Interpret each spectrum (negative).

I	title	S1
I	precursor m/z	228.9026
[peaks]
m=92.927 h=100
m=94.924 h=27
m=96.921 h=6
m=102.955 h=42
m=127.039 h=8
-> Likely inorganic or metal-containing ion. (p = 0.80). Retention 0.9 min. Energy setting: 21.5.

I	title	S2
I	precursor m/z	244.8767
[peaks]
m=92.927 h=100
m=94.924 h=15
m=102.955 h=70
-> Likely inorganic or metal-containing ion. (p = 0.80). Retention 0.9 min. Energy setting: 21.5.

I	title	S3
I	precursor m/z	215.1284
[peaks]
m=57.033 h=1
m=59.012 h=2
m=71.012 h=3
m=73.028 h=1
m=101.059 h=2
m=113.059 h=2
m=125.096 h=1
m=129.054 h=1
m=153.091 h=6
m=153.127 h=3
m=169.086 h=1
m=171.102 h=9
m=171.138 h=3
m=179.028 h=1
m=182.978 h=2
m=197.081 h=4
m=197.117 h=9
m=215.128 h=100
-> Mass differences fit H2O to 197.117, CO2 to 171.138. The spectrum may be mixed. Retention 1.0 min. Energy setting: 21.5.

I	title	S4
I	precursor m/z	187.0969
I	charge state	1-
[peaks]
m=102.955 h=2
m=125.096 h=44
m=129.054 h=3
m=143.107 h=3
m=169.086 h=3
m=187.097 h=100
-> Likely formula C9H16O4 ([M-H]-, ion C9H15O4-). Retention 1.0 min. Energy setting: 21.5.

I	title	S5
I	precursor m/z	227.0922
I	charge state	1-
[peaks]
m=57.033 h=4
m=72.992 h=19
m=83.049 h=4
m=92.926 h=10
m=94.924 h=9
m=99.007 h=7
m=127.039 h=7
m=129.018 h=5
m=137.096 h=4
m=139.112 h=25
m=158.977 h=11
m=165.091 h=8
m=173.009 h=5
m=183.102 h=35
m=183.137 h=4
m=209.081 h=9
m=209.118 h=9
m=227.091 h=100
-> Mass differences fit H2O to 209.081, CO2 to 183.102. Retention 1.0 min. Energy setting: 21.5.

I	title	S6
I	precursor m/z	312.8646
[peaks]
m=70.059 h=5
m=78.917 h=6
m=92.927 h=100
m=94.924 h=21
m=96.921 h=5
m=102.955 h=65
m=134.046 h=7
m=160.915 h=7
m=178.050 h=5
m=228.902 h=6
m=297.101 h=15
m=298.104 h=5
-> Likely inorganic or metal-containing ion. (p = 0.80) The spectrum may be mixed. Retention 0.9 min. Energy setting: 21.5.

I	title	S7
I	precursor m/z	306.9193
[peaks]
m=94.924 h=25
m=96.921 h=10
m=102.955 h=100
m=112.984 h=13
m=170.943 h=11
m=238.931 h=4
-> Likely inorganic or metal-containing ion. (p = 0.80). Retention 0.9 min. Energy setting: 21.5.

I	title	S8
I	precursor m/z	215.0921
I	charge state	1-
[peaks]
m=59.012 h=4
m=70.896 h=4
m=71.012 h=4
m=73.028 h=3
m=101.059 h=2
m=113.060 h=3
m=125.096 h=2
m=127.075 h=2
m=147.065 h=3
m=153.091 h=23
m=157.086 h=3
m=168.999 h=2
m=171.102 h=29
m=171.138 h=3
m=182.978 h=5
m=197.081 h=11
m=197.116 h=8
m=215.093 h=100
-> Tentative composition C10H15O5-. Retention 1.0 min. Energy setting: 21.5.

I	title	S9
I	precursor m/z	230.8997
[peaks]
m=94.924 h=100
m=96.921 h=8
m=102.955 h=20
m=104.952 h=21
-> Likely inorganic or metal-containing ion. (p = 0.80). Retention 0.9 min. Energy setting: 21.5.

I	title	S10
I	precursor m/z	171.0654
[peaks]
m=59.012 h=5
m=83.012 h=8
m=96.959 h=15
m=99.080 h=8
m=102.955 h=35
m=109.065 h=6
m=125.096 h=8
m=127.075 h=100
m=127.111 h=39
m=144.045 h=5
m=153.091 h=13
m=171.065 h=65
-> Tentative composition C8H11O4-. The spectrum may be mixed. Retention 1.0 min. Energy setting: 21.5.

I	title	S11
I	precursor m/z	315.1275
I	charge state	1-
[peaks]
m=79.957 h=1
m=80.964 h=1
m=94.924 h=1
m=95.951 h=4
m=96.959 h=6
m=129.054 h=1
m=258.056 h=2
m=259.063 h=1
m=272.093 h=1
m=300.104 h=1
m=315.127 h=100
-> Tentative composition C15H23O5S-. A better scan would help confirm this. Retention 1.0 min. Energy setting: 21.5.

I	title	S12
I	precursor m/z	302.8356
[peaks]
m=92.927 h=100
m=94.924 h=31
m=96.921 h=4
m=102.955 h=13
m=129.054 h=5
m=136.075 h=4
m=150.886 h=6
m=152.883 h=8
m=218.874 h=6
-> Likely inorganic or metal-containing ion. (p = 0.80) The spectrum may be mixed. Retention 0.9 min. Energy setting: 21.5.

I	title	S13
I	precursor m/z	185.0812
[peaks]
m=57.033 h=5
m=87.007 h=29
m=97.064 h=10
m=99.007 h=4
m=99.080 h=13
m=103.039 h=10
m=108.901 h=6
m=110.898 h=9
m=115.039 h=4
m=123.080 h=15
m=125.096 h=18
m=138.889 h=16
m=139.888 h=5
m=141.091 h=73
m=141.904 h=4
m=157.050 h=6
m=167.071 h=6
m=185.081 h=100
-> Likely formula C9H14O4 ([M-H]-, ion C9H13O4-). Retention 1.0 min. Energy setting: 21.5.

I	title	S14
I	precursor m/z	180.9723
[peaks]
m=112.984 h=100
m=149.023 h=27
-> Likely inorganic or metal-containing ion. A better scan would help confirm this. (p = 0.78). Retention 1.0 min. Energy setting: 21.5.

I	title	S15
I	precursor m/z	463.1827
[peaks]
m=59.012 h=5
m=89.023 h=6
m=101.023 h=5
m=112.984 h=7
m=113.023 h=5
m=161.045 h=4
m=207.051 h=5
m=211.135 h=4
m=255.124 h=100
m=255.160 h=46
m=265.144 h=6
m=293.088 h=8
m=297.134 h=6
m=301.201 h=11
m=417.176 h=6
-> Tentative composition C20H31O12-. (p = 0.65). Retention 1.0 min. Energy setting: 21.5.
Peak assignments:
- 207.051 = C7H11O7-
- 211.135 = C12H19O3-
- 255.124 = C13H19O5-
- 255.160 = C14H23O4-
- 265.144 = C15H21O4-
- 293.088 = C11H17O9-
- 297.134 = C15H21O6-
- 301.201 = C16H29O5-
- 417.176 = C19H29O10- (loss of CH2O2)

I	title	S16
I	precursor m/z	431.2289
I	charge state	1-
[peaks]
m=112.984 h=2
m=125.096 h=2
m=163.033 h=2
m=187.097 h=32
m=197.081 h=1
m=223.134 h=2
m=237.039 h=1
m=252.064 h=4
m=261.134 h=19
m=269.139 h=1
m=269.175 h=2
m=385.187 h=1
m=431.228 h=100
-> Tentative composition C21H35O9-. This ion alone may not settle the call. (p = 0.79). Retention 1.0 min. Energy setting: 21.5.
Peak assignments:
- 187.097 = C9H15O4-
- 223.134 = C13H19O3-
- 261.134 = C12H21O6-
- 269.139 = C14H21O5-
- 269.175 = C15H25O4-
- 385.187 = C19H29O8- (loss of C2H6O)
- 431.228 = C21H35O9- (precursor)

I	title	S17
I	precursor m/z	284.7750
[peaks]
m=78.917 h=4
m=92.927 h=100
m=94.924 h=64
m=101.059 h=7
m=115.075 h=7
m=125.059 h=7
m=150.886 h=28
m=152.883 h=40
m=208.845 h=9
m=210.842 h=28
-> Likely inorganic or metal-containing ion. (p = 0.80). Retention 0.9 min. Energy setting: 21.5.

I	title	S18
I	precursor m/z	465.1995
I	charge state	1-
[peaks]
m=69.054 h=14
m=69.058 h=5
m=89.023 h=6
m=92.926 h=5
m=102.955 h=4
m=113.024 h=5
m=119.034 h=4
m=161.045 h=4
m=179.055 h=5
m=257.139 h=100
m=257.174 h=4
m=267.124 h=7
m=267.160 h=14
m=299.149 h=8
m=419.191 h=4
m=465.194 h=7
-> Tentative composition C20H33O12-. (p = 0.81). Retention 1.0 min. Energy setting: 21.5.
Peak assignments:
- 113.024 = C5H5O3-
- 161.045 = C6H9O5-
- 257.139 = C13H21O5-
- 267.124 = C14H19O5-
- 267.160 = C15H23O4-
- 299.149 = C15H23O6-
- 419.191 = C19H31O10- (loss of CH2O2)
- 465.194 = C20H33O12- (precursor)

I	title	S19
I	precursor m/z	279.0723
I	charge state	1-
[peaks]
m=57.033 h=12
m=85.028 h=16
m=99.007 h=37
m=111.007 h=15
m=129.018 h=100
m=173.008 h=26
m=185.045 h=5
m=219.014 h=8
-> Composition C10H15O9-; not identified further. Retention 1.0 min. Energy setting: 21.5.

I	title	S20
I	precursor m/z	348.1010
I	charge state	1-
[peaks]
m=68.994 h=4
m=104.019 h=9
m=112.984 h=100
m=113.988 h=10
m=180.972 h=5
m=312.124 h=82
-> Composition C18H19ClNO4-; not identified further. This ion alone may not settle the call. Much of the strong signal is not assigned to this ion. Retention 0.9 min. Energy setting: 21.5.

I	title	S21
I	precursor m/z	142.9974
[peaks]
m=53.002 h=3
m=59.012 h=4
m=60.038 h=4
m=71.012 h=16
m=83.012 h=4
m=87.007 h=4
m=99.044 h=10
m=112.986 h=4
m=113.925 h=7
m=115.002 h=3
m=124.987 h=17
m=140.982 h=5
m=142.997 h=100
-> Mass differences fit H2O to 124.987, CO to 115.002, CH2O to 112.986. Retention 0.9 min. Energy setting: 21.5.

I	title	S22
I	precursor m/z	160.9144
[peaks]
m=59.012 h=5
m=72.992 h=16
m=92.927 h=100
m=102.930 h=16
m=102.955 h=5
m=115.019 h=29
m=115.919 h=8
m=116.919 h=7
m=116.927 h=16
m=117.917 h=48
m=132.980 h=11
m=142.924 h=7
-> Likely inorganic or metal-containing ion. (p = 0.80). Retention 1.0 min. Energy setting: 21.5.

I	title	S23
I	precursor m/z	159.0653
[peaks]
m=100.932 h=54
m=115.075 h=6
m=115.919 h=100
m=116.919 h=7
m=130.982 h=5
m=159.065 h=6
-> Likely inorganic or metal-containing ion. (p = 0.80) The spectrum may be mixed. Retention 1.0 min. Energy setting: 21.5.

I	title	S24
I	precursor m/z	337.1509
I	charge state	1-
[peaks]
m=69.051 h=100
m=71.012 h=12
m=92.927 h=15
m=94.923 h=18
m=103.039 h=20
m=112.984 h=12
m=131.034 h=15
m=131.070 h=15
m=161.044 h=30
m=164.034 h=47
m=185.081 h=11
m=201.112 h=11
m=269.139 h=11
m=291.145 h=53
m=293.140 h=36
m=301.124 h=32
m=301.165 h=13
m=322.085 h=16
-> Tentative composition C14H25O9-. A better scan would help confirm this. Much of the strong signal is not assigned to this ion. Retention 1.0 min. Energy setting: 21.5.

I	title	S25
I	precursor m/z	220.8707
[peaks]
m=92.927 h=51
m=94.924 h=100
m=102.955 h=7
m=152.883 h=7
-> Likely inorganic or metal-containing ion. (p = 0.80). Retention 0.9 min. Energy setting: 21.5.

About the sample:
Organism or sample type: Solanum lycopersicum
Instrument: Thermo Q Exactive Plus Orbitrap
Extract: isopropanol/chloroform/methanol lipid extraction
Material: roots
Method: C30 reversed phase, negative mode
Treatment: control (no waterlogging)
Strain: Moneymaker
Run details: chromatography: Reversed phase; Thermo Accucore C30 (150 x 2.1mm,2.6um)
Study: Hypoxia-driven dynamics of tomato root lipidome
